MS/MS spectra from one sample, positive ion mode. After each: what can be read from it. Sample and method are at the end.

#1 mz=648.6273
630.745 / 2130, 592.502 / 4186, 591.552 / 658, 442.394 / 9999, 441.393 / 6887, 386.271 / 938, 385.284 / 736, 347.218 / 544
Ion formula probably C42H82NO3+. A better scan would help confirm this. Elutes at 24.7 min.

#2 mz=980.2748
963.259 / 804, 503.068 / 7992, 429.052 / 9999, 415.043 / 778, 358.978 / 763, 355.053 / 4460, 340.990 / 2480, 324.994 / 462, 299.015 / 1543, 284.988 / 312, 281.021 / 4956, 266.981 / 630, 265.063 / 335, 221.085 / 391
Reads as siloxane background ion. A better scan would help confirm this. Elutes at 24.7 min.

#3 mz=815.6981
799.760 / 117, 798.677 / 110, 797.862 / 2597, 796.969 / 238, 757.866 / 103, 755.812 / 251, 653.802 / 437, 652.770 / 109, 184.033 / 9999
Ion formula probably C47H96N2O6P+. Elutes at 24.8 min.

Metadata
Organism: Homo sapiens
Mass spectrometer: LTQ Velos ETD
This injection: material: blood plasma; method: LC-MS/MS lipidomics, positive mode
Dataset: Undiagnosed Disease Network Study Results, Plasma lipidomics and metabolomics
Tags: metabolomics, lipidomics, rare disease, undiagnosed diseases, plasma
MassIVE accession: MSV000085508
